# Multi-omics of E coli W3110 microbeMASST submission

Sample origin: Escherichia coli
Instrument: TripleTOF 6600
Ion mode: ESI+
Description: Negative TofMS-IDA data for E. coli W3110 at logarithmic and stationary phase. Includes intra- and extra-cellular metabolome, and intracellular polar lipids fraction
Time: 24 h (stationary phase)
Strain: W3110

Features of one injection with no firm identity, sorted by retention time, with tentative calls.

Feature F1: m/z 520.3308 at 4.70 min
[133.0865,8] C6H13O3+;[177.1125,5] C8H17O4+;[217.1428,9] C11H21O4+;[261.1702,10] C13H25O5+;[305.1955,4];[339.2047,4];[349.2251,4];[423.2580,4] C20H39O9+;[467.2844,100] C22H43O10+;[485.2914,8];[503.2992,11];[520.3322,81] precursor
Identity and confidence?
[M+NH4]+ of C22H46O12; best candidate, uncertain: undecaethylene glycol, OCCOCCOCCOCCOCCOCCOCCOCCOCCOCCOCCO.
Structure candidates for C22H46O12 [M+NH4]+, most likely first: undecaethylene glycol, OCCOCCOCCOCCOCCOCCOCCOCCOCCOCCOCCO: 51% | not listed: 49%

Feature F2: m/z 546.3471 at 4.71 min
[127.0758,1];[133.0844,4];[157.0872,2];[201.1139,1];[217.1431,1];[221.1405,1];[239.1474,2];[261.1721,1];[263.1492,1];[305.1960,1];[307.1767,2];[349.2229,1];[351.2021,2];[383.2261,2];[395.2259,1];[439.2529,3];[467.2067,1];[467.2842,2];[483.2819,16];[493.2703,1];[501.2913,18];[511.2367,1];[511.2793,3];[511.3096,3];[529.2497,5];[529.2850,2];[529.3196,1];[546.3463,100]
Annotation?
Precursor loses H2O + NH3 to 511.3096, C2H7N to 501.2913.

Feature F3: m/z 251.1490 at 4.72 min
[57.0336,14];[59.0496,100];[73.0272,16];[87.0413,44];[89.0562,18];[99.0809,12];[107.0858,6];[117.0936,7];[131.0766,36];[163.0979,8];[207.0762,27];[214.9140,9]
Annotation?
Small ions: 99.0809 C6H11O+, 73.0272 C3H5O2+, 59.0496 C3H7O+, 57.0336 C3H5O+.

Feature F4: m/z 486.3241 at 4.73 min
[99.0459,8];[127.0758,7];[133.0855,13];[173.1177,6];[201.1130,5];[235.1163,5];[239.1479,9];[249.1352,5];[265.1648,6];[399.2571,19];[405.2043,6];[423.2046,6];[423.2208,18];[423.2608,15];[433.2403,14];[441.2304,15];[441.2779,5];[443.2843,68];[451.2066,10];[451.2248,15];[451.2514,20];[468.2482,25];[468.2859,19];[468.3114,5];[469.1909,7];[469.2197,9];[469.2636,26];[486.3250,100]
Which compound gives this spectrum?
Small ions: 173.1177 C9H17O3+, 127.0758 C7H11O2+.

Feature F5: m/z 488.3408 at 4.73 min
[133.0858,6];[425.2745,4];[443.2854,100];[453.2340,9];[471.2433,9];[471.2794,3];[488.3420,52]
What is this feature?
Ranked ion formulas (unconfirmed): C26H50NO5S+ 0.31.

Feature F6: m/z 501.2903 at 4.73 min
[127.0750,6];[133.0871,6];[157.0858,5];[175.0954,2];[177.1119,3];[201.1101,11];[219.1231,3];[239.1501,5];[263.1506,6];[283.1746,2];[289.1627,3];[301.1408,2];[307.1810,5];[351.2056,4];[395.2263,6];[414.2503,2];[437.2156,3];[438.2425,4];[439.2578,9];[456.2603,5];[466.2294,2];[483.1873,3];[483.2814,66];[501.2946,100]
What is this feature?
Precursor loses H2O to 483.2814.

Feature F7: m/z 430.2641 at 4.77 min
[133.0874,5];[143.1081,6];[177.1118,4];[187.1329,4] C10H19O3+;[263.1470,4];[307.1605,4];[377.2162,7] C18H33O8+;[395.2243,22];[411.9734,3];[413.2361,100] C18H37O10+;[430.2615,29] precursor
Which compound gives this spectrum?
Tentative composition C18H40NO10+. This spectrum alone may not be enough to confirm it.

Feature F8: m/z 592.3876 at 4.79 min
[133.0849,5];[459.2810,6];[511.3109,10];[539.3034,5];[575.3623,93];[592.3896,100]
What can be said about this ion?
Ranked ion formulas (unconfirmed): C33H55ClN3O4+ 0.10. Precursor loses NH3 to 575.3623.

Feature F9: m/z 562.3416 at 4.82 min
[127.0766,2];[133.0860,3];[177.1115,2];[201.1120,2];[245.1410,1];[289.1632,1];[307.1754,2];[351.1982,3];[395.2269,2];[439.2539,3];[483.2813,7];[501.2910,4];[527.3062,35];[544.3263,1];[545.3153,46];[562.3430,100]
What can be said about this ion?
Precursor loses NH3 to 545.3153, H2O + NH3 to 527.3062.

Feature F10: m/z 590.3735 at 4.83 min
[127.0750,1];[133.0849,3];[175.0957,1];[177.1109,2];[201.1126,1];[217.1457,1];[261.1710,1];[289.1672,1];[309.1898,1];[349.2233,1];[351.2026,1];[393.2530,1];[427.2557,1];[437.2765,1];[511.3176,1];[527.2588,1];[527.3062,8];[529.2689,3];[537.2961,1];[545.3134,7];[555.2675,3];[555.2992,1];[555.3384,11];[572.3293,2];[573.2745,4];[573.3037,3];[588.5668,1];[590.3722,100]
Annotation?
Precursor loses H2O + NH3 to 555.3384, C2H7N to 545.3134.

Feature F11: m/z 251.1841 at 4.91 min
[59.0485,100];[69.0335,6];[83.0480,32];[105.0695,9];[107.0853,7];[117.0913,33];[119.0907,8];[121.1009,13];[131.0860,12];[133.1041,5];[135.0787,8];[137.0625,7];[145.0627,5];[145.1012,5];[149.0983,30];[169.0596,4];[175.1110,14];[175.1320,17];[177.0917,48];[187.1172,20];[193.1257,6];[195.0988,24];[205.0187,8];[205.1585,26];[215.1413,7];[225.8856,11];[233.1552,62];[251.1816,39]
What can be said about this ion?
Tentative composition C12H27O5+.

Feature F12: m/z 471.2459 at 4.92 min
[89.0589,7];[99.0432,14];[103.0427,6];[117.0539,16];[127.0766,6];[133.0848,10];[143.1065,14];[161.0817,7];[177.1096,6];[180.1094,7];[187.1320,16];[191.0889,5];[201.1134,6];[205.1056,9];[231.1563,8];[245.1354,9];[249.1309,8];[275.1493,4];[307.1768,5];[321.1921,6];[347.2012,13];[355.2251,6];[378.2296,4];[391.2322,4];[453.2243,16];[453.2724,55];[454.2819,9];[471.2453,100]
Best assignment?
Tentative composition C20H39O12+.

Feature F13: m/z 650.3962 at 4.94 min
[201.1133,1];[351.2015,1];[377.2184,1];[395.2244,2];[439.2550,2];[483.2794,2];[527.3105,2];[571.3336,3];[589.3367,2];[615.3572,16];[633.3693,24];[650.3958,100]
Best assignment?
Ranked ion formulas (unconfirmed): C32H57N3NaO9+ 0.09. Precursor loses NH3 to 633.3693, H2O + NH3 to 615.3572.

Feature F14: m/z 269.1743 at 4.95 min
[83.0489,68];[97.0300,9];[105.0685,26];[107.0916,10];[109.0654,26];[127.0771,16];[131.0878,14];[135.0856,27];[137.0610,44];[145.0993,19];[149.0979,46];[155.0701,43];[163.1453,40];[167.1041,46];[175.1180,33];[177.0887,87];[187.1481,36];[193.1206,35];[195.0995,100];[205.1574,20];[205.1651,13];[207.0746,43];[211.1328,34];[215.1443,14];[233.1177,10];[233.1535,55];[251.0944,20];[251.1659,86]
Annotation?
The ion is C15H25O4+. This scan alone may not settle the call.

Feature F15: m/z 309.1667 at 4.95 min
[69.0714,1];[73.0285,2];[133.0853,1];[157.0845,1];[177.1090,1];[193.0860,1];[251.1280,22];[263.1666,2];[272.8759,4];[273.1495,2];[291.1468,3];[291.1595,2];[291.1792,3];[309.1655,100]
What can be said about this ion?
Small ions: 73.0285 C3H5O2+.

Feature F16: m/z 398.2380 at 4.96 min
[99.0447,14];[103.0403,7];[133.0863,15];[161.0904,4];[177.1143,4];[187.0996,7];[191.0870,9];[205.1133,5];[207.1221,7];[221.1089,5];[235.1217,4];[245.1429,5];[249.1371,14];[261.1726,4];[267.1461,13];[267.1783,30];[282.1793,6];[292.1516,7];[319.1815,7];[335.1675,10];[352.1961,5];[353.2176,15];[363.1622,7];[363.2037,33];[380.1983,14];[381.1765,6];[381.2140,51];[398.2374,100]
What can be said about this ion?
Precursor loses CH3NO to 353.2176. Small ions: 133.0863 C6H13O3+, 99.0447 C5H7O2+.

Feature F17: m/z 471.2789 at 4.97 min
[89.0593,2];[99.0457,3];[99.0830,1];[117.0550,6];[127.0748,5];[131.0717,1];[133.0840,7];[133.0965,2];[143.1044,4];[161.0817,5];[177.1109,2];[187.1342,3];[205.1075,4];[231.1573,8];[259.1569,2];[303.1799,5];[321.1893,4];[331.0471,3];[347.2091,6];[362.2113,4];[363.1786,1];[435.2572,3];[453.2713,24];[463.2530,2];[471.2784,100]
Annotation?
Ranked ion formulas (unconfirmed): C22H39N4O7+ 0.10. Precursor loses 2 H2O to 435.2572. Small ions: 133.0965 C5H13N2O2+, 117.0550 C5H9O3+, 89.0593 C4H9O2+.

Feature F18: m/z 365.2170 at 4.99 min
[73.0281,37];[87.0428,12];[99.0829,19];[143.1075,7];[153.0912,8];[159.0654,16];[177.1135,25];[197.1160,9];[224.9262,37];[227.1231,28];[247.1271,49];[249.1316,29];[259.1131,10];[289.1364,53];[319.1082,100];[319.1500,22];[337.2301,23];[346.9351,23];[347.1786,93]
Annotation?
Small ions: 143.1075 C8H15O2+, 87.0428 C4H7O2+, 73.0281 C3H5O2+.

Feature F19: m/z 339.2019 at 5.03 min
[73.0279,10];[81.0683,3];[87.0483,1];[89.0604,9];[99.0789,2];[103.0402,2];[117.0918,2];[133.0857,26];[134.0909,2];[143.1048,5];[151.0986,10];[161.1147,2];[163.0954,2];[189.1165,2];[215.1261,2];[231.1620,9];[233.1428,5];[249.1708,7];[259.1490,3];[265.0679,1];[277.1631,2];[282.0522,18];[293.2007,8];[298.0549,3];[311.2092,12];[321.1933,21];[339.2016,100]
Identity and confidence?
Small ions: 117.0918 C6H13O2+, 89.0604 C4H9O2+, 73.0279 C3H5O2+.
